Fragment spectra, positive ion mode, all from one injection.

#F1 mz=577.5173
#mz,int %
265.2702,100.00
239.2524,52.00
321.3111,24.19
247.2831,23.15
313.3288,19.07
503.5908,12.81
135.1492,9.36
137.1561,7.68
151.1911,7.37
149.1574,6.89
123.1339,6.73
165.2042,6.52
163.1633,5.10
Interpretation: Composition C37H69O4+; not identified further. This scan alone may not settle the call. RT 1402 s.

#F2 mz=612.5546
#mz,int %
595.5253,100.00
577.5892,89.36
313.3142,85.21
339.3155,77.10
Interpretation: Tentative composition C37H74NO5+. This scan alone may not settle the call. RT 1403 s.

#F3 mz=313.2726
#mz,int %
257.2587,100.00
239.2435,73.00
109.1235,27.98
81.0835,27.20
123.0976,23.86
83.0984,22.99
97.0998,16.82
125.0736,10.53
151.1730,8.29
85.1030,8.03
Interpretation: Tentative composition C19H37O3+. This scan alone may not settle the call. Some main peaks are unassigned, so the spectrum may be mixed. RT 1405 s.

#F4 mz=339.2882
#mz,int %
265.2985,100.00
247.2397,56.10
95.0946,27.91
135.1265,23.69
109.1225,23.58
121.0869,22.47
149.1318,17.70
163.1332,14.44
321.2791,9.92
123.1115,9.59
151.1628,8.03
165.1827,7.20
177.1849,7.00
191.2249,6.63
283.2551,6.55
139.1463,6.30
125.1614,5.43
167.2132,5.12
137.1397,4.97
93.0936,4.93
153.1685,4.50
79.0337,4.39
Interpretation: Composition C21H39O3+; not identified further. This scan alone may not settle the call. Some main peaks are unassigned, so the spectrum may be mixed. RT 1405 s.

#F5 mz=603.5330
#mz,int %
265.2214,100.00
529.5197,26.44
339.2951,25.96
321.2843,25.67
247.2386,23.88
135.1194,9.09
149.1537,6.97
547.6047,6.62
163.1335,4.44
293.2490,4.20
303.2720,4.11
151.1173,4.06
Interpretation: Tentative composition C39H71O4+. RT 1407 s.

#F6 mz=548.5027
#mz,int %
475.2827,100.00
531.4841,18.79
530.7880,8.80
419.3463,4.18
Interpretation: Composition C35H66NO3+; not identified further. This scan alone may not settle the call. Some main peaks are unassigned, so the spectrum may be mixed. RT 1416 s.

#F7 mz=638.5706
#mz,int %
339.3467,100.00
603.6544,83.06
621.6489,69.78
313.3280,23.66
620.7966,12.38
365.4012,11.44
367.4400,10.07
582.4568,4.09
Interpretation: Composition C39H76NO5+; not identified further. This scan alone may not settle the call. Some main peaks are unassigned, so the spectrum may be mixed. RT 1418 s.

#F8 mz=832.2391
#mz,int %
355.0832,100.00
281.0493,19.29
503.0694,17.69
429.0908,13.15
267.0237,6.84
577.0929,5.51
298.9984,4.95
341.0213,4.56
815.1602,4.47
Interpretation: Likely siloxane background ion. This scan alone may not settle the call. RT 1420 s.

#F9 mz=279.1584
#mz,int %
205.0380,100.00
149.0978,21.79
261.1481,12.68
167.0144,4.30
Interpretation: Tentative composition C16H23O4+. Some main peaks are unassigned, so the spectrum may be mixed. RT 1427 s.

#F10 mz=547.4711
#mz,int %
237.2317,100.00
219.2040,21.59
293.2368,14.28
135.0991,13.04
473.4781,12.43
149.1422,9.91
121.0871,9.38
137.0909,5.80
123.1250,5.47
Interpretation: Tentative composition C35H63O4+. This scan alone may not settle the call. RT 1437 s.

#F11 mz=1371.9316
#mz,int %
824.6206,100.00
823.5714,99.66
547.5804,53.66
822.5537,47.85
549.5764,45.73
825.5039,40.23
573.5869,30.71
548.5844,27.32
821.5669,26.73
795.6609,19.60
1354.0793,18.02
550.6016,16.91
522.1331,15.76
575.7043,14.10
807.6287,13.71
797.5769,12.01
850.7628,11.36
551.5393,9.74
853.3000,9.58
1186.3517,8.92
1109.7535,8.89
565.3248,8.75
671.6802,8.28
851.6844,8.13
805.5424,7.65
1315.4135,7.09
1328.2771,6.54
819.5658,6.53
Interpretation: Tentative composition C75H137O17P2+. Another ion of the same compound would help confirm this. Some main peaks are unassigned, so the spectrum may be mixed. RT 1445 s.

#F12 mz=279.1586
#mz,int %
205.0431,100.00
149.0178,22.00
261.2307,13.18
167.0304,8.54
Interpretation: Composition C16H23O4+; not identified further. This scan alone may not settle the call. Some main peaks are unassigned, so the spectrum may be mixed. RT 1448 s.

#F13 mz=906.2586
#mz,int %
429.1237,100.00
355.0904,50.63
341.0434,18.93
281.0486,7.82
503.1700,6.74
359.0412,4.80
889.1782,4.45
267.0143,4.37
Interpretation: Likely siloxane background ion. This scan alone may not settle the call. RT 1456 s.

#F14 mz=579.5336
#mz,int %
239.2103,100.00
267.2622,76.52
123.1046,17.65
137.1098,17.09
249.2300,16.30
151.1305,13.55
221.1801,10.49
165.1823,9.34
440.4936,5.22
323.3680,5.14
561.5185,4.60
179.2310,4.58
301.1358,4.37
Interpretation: Composition C37H71O4+; not identified further. This scan alone may not settle the call. RT 1460 s.

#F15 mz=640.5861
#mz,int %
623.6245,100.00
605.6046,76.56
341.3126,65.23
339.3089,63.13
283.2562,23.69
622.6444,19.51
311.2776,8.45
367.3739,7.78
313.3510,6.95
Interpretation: Tentative composition C39H78NO5+. This scan alone may not settle the call. Some main peaks are unassigned, so the spectrum may be mixed. RT 1465 s.

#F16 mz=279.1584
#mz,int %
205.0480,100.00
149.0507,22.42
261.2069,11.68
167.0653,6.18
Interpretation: Composition C16H23O4+; not identified further. This scan alone may not settle the call. Some main peaks are unassigned, so the spectrum may be mixed. RT 1469 s.

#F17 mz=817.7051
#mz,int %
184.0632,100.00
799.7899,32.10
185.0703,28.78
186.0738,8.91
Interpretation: Tentative composition C47H96N2O6P+. What was isolated is the M+2 isotope of that ion. RT 1470 s.

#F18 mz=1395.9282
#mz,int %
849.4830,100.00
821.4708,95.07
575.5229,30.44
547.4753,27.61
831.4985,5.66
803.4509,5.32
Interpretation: Tentative composition C75H138NaO17P2+. This scan alone may not settle the call. Some main peaks are unassigned, so the spectrum may be mixed. RT 1471 s.

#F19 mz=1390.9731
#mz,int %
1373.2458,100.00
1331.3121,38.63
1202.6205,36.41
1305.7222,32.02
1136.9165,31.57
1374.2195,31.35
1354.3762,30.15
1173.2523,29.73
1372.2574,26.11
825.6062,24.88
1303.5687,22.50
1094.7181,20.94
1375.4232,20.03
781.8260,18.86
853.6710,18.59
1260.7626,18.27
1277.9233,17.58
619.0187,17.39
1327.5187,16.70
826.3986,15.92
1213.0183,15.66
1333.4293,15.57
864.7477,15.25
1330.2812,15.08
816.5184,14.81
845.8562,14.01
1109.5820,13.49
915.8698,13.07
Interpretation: Tentative composition C75H142NO17P2+. Another ion of the same compound would help confirm this. RT 1478 s.

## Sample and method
Organism: Homo sapiens
MS platform: LTQ Orbitrap Velos
Study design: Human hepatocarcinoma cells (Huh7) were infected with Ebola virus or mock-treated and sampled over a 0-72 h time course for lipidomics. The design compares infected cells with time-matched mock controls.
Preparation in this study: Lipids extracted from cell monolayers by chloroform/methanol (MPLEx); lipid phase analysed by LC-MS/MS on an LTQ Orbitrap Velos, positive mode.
Material: hepatocarcinoma cell line cells
Time: 72 h
Extract: chloroform/methanol lipid phase (MPLEx)
Treatment: mock infection (no virus)
Method: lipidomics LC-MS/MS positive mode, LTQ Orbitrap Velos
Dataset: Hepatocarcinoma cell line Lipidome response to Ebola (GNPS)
Keywords: omics, lipidomics, Ebola
